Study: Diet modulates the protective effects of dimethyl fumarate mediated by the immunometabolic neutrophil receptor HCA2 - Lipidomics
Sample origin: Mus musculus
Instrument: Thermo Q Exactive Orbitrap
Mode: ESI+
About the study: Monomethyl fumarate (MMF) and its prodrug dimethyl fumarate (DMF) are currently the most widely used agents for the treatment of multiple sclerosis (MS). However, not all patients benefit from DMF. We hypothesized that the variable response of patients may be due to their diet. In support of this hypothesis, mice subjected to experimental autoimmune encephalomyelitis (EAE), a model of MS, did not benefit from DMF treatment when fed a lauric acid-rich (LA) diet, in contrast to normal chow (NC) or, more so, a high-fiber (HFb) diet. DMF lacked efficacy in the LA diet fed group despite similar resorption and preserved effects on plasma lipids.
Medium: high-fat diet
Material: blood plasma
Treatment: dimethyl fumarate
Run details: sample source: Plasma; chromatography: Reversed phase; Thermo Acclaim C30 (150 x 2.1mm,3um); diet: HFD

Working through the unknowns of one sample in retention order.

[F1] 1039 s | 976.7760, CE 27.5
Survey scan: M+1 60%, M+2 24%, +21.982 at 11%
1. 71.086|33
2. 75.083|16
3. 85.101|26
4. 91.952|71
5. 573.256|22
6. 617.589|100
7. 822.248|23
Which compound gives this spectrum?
Low-mass fragments fit 85.101 C6H13+, 71.086 C5H11+.

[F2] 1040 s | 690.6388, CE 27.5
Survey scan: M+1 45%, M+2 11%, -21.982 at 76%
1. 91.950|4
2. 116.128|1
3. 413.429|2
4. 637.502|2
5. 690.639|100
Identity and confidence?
Best ion formula, uncertain: C42H85NNaO4+. This ion alone may not settle the call.

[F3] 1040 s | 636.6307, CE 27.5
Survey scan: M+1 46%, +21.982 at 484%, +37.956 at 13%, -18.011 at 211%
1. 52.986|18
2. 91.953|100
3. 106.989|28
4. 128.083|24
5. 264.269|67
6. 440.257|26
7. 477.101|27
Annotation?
The ion is C41H82NO3+. A better scan would help confirm this. Some main peaks are unassigned, so the spectrum may be mixed.

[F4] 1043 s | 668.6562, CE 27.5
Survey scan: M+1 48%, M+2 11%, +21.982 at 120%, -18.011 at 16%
1. 57.070|11 = C4H9+
2. 60.045|100 = C2H6NO+
3. 71.086|7 = C5H11+
4. 91.953|18
5. 95.086|10 = C7H11+
6. 97.102|6 = C7H13+
7. 264.269|54 = C18H34N+
8. 265.253|20 = C18H33O+
9. 282.280|85 = C18H36NO+
10. 300.291|64 = C18H38NO2+
11. 318.303|28 = C18H40NO3+
12. 368.389|16 = C24H50NO+
13. 632.632|14 = C42H82NO2+ loss of 2 H2O
14. 650.648|70 = C42H84NO3+ loss of H2O
Identity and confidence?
Tentatively the lipid Cer 42:0;O3 (C42H85NO4, [M+H]+).

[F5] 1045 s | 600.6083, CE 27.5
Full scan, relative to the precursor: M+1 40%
1. 53.934|2
2. 91.950|10
3. 91.956|3
4. 148.828|3
5. 250.254|8 = C17H32N+
6. 257.867|3
7. 262.263|3
8. 264.269|100 = C18H34N+
9. 409.258|3
10. 546.865|3
Annotation?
Best ion formula, uncertain: C41H78NO+. This ion alone may not settle the call.

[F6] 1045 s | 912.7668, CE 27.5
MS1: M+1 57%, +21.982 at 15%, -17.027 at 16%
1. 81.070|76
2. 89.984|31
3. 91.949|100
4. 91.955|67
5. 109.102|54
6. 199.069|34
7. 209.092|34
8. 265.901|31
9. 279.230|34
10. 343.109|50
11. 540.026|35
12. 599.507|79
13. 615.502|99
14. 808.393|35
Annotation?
The ion is C57H102NO7+. A better scan would help confirm this.

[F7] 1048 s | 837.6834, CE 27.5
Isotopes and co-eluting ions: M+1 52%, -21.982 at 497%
1. 86.097|28 = C5H12N+
2. 86.924|6
3. 91.952|25
4. 116.927|6
5. 146.982|18 = C2H5NaO4P+
6. 184.074|25
7. 359.371|6 = C26H47+
8. 490.206|7
9. 654.616|100
10. 778.607|29 = C44H86NNaO6P+ loss of C3H9N
11. 837.689|9 = C47H95N2NaO6P+ (precursor)
Which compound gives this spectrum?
Probably SM 42:1;O2, C47H95N2O6P, as [M+Na]+.

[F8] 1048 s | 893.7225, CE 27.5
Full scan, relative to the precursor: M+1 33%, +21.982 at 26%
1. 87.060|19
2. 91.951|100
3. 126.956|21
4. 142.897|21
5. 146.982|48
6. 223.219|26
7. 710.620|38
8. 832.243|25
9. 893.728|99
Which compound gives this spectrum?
The ion is C55H98NaO7+. A better scan would help confirm this. Some main peaks are unassigned, so the spectrum may be mixed.

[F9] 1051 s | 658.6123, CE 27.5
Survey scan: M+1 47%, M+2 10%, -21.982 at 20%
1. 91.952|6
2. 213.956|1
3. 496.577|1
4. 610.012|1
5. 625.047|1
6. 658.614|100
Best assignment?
Likely inorganic or metal-containing ion.

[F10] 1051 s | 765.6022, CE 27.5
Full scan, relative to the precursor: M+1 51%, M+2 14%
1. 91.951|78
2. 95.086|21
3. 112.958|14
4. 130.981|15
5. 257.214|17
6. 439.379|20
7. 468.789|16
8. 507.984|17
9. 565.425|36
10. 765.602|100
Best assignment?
Best ion formula, uncertain: C47H82NaO6+. A better scan would help confirm this.

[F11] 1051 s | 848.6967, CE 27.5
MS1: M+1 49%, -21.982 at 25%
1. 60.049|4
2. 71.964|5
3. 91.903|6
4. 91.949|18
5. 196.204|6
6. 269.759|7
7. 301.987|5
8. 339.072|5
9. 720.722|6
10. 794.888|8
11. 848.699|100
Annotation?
The ion is C49H95NNaO8+. This ion alone may not settle the call.

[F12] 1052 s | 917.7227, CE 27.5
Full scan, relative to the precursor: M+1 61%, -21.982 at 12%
1. 87.899|5
2. 91.950|18
3. 221.926|5
4. 319.225|43 = C18H32NaO3+
5. 334.807|7
6. 637.483|57
7. 770.280|7
8. 917.722|100 = C57H98NaO7+ (precursor)
Which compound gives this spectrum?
Best ion formula, uncertain: C57H98NaO7+.

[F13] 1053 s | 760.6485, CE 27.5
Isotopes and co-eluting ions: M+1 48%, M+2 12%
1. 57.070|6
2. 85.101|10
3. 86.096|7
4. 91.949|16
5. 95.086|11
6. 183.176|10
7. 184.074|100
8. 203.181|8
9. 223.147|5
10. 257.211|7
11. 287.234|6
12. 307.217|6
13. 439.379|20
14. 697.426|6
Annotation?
Low-mass fragments fit 95.086 C7H11+, 86.096 C5H12N+, 85.101 C6H13+, 57.070 C4H9+.

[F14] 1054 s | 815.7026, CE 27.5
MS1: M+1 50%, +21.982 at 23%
1. 86.097|4
2. 184.074|100 = C5H15NO4P+
Identity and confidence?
Ion C47H96N2O6P+, likely [M+H]+ of C47H95N2O6P; structure open.

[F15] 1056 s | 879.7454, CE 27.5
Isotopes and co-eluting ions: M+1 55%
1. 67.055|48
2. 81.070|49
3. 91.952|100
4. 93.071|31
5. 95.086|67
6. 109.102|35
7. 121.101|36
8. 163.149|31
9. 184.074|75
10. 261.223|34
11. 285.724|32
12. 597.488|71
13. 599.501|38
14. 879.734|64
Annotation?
Low-mass fragments fit 163.149 C12H19+, 121.101 C9H13+, 109.102 C8H13+, 95.086 C7H11+, 93.071 C7H9+, 81.070 C6H9+, 67.055 C5H7+.

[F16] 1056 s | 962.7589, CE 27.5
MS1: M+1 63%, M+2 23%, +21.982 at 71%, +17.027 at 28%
1. 91.952|20
2. 126.887|6
3. 282.280|100 = C18H36NO+
4. 585.868|6
Best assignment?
Best ion formula, uncertain: C57H105NO8P+.
Structure candidates for C57H104NO8P [M+H]+, most likely first: CCC=CCC=CCC=CCC=CCCCCC(=O)OC(COC=CCCCCCCCCCCCCCCCC)COP(=O)(O)OCCNC(=O)CCCCCCCCCCCCCCC, p=12% | CCC=CCC=CCC=CCC=CCCCCCCC(=O)OC(COC=CCCCCCCCCCCCCCC)COP(=O)(O)OCCNC(=O)CCCCCCCCCCCCCCC, p=5% | CCC=CCC=CCC=CCCCCCCCC(=O)OC(COC=CCCCCCCCCCCC=CCCCC)COP(=O)(O)OCCNC(=O)CCCCCCCCCCCCCCC, p=4% | CCCCCC=CCC=CCC=CCC=CCCCCCC(=O)OC(COC=CCCCCCCCCCCCC)COP(=O)(O)OCCNC(=O)CCCCCCCCCCCCCCC, p=4% | CCCCCC=CCC=CCC=CCC=CCC=CCCCCCCCCCCCCCCCCC(=O)OCC(O)COP(=O)(O)OCCNC(=O)CCCCCCCCCCCCCCC, p=3% | not listed, p=72%

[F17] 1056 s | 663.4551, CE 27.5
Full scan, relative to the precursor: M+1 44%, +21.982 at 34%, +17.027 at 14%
1. 76.005|8
2. 91.948|21
3. 91.954|21
4. 183.144|8
5. 185.948|9
6. 439.204|27 = C26H32O4P+
7. 471.475|11
8. 495.268|100 = C30H40O4P+
9. 551.330|37 = C34H48O4P+
What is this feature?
[M+H]+ of C42H63O4P, probably Tris(2,4-di-tert-butylphenyl)phosphate, CC(C)(C)c1ccc(OP(=O)(Oc2ccc(C(C)(C)C)cc2C(C)(C)C)Oc2ccc(C(C)(C)C)cc2C(C)(C)C)c(C(C)(C)C)c1. A better scan would help confirm this.
Structure candidates for C42H63O4P [M+H]+, most likely first: Tris(2,4-di-tert-butylphenyl)phosphate, CC(C)(C)c1ccc(OP(=O)(Oc2ccc(C(C)(C)C)cc2C(C)(C)C)Oc2ccc(C(C)(C)C)cc2C(C)(C)C)c(C(C)(C)C)c1, p=74% | tris(3,5-ditert-butylphenyl) phosphate, CC(C)(C)c1cc(OP(=O)(Oc2cc(C(C)(C)C)cc(C(C)(C)C)c2)Oc2cc(C(C)(C)C)cc(C(C)(C)C)c2)cc(C(C)(C)C)c1, p=4% | not listed, p=22%

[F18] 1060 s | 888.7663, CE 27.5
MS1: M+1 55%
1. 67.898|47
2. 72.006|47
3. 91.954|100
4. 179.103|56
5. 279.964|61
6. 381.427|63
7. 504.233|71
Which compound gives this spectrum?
Best ion formula, uncertain: C55H102NO7+. This ion alone may not settle the call. Some main peaks are unassigned, so the spectrum may be mixed.

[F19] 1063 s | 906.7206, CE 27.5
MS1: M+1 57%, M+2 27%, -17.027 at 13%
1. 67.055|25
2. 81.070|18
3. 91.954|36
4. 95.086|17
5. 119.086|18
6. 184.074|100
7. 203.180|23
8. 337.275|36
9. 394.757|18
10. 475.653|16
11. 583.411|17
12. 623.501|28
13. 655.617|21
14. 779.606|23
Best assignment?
Probably PC O-46:6, C54H98NO7P, as [M+H]+. What was isolated is the M+2 isotope of that ion.

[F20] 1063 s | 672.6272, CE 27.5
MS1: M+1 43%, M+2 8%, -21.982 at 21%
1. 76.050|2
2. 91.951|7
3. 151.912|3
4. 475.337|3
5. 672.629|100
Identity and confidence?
The ion is C42H83NNaO3+. This ion alone may not settle the call.

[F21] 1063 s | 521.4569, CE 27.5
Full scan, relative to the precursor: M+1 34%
1. 57.070|33 = C4H9+
2. 69.070|21 = C5H9+
3. 71.086|31 = C5H11+
4. 81.070|35 = C6H9+
5. 83.086|26 = C6H11+
6. 91.951|100
7. 95.086|62 = C7H11+
8. 97.102|25 = C7H13+
9. 109.102|38 = C8H13+
10. 124.958|17
11. 374.924|23
12. 504.600|26
Identity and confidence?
Best ion formula, uncertain: C33H61O4+.

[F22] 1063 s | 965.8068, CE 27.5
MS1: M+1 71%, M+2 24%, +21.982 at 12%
1. 86.097|11 = C5H12N+
2. 184.074|100 = C5H15NO4P+
3. 269.942|4
4. 309.281|3
5. 830.589|5
What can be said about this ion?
Best ion formula, uncertain: C57H110N2O7P+.

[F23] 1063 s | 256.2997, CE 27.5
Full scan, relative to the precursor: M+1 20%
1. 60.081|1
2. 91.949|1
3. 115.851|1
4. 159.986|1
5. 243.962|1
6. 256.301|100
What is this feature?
The ion is C17H38N+.

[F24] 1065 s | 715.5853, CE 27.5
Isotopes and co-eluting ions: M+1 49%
1. 71.086|7 = C5H11+
2. 91.948|9
3. 91.954|7
4. 95.086|12 = C7H11+
5. 109.102|10 = C8H13+
6. 155.144|7 = C10H19O+
7. 183.174|8 = C12H23O+
8. 411.347|29
9. 433.330|23
10. 493.427|20
11. 515.410|16 = C31H56NaO4+
12. 521.459|22
13. 543.440|10 = C33H60NaO4+
14. 715.587|100 = C43H80NaO6+ (precursor)
Annotation?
Ion C43H80NaO6+, likely [M+Na]+ of C43H80O6; structure open.

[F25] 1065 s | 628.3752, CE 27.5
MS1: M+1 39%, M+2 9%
1. 91.952|11
2. 116.920|3
3. 129.095|3
4. 180.199|4
5. 404.128|9 = C22H18N3O5+
6. 508.591|3
7. 516.250|35 = C30H34N3O5+
8. 628.376|100 = C38H50N3O5+ (precursor)
Best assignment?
[M+H]+ of C38H49N3O5; best candidate, uncertain: Bemotrizinol, CCCCC(CC)COc1ccc(-c2nc(-c3ccc(OC)cc3)nc(-c3ccc(OCC(CC)CCCC)cc3O)n2)c(O)c1. A better scan would help confirm this.
Structure candidates for C38H49N3O5 [M+H]+, most likely first: Bemotrizinol, CCCCC(CC)COc1ccc(-c2nc(-c3ccc(OC)cc3)nc(-c3ccc(OCC(CC)CCCC)cc3O)n2)c(O)c1, p=53% | CCCCC(CC)COc1cc(O)cc(-c2nc(-c3ccc(OC)cc3)nc(-c3ccc(OCC(CC)CCCC)cc3O)n2)c1, p=12% | CCCCC(CC)COc1ccc(-c2nc(-c3ccc(OC)cc3)nc(-c3cccc(OCC(CC)CCCC)c3O)n2)c(O)c1, p=3% | CCC(CC)CC(C)Oc1ccc(-c2nc(-c3ccc(OC)cc3)nc(-c3ccc(OC(C)CC(CC)CC)cc3O)n2)c(O)c1, p=3% | not listed, p=29%

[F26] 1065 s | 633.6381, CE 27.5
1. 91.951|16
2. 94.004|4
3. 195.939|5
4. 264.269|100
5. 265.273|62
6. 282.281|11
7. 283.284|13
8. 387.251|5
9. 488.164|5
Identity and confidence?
Tentatively the lipid Cer 42:1;O2 (C42H83NO3, [M+H-H2O]+). What was isolated is the M+1 isotope of that ion.

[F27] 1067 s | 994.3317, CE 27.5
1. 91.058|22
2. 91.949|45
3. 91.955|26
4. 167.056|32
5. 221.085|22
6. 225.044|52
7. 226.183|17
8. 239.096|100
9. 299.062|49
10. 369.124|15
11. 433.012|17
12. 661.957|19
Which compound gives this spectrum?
Likely siloxane background ion.

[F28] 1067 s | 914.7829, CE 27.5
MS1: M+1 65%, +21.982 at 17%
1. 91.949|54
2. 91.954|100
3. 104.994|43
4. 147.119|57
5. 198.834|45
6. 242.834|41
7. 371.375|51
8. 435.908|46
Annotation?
Best ion formula, uncertain: C57H104NO7+. This ion alone may not settle the call. Some main peaks are unassigned, so the spectrum may be mixed.

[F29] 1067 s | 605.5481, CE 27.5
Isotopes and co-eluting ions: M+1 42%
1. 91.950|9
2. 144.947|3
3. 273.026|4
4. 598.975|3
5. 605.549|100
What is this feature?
Likely inorganic or metal-containing ion.
